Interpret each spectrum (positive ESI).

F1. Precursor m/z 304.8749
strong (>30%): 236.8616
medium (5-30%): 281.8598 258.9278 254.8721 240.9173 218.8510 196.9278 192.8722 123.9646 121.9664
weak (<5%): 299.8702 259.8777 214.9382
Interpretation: Reads as inorganic or metal-containing ion.

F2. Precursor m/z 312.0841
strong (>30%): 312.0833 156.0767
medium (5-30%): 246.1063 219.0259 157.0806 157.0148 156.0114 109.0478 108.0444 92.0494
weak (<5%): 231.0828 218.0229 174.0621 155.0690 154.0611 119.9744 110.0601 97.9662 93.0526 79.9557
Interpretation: Tentatively Sulfadimethoxine, COc1cc(NS(=O)(=O)c2ccc(N)cc2)nc(OC)n1 or a related isomer (C12H14N4O4S, [M+H]+). What was isolated is the M+1 isotope of that ion.

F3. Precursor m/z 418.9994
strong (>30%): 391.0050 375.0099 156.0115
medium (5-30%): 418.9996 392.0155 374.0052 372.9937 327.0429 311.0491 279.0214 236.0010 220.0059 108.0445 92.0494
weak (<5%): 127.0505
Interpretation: Neutral losses: CO to 391.0050, CO2 to 375.0099.

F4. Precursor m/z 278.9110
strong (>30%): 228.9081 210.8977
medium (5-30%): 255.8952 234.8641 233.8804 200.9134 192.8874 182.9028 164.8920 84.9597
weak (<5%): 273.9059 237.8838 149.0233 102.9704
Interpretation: Reads as inorganic or metal-containing ion.

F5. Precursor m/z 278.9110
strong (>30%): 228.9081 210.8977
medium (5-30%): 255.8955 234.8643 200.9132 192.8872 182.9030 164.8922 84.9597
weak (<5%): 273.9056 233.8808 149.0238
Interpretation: Reads as inorganic or metal-containing ion.

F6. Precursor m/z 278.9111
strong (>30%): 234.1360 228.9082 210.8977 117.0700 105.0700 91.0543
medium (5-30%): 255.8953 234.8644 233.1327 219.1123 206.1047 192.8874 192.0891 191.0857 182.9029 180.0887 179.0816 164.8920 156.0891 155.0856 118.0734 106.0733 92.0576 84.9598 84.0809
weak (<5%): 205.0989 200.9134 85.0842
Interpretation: Unknown.

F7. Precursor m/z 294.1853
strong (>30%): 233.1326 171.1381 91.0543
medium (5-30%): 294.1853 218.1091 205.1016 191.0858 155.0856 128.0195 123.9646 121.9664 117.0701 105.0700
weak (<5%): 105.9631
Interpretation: Fragment formulas: 233.1326 C18H17+, 91.0543 C7H7+. The ion is C20H24NO+. Likely class: Dibenzocycloheptenes.

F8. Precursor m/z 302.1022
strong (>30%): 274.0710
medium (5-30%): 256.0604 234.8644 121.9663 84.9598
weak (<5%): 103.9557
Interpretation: Neutral losses: C2H4 to 274.0710, C2H6O to 256.0604. Candidate ion formulas, none certain: C16H16NO5+ 0.46.

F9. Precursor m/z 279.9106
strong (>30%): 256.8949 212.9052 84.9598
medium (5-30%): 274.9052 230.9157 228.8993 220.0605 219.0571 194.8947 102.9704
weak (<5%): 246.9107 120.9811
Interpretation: Reads as inorganic or metal-containing ion.

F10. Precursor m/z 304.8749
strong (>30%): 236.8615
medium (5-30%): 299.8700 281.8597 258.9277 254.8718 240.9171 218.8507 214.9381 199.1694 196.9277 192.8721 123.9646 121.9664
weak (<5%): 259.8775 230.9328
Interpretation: Reads as inorganic or metal-containing ion.

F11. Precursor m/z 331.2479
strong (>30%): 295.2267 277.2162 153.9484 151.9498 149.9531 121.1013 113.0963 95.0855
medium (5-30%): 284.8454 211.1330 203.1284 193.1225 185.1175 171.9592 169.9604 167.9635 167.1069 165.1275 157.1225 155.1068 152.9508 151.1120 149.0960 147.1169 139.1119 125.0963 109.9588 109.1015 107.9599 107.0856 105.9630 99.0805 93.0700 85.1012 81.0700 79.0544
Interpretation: Neutral losses: 2 H2O to 295.2267, 3 H2O to 277.2162. Ion formula probably C18H35O5+.

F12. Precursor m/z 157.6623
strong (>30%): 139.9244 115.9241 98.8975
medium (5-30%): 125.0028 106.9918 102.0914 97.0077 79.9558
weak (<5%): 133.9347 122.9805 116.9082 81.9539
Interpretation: Reads as inorganic or metal-containing ion.

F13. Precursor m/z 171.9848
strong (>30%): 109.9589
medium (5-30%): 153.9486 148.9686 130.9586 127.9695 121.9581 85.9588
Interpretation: Reads as inorganic or metal-containing ion.

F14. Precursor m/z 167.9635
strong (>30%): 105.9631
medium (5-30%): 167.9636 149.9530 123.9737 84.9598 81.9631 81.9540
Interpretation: Reads as inorganic or metal-containing ion.

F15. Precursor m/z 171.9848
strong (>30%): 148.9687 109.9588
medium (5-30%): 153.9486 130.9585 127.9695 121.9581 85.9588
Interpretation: Reads as inorganic or metal-containing ion.

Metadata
MS platform: Q Exactive
Preparation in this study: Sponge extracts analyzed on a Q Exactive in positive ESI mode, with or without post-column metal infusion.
Sample metadata: run type: pooled QC; method: positive mode, Fe/Cu/Zn infusion
Dataset: 06102022 QE pos-mode
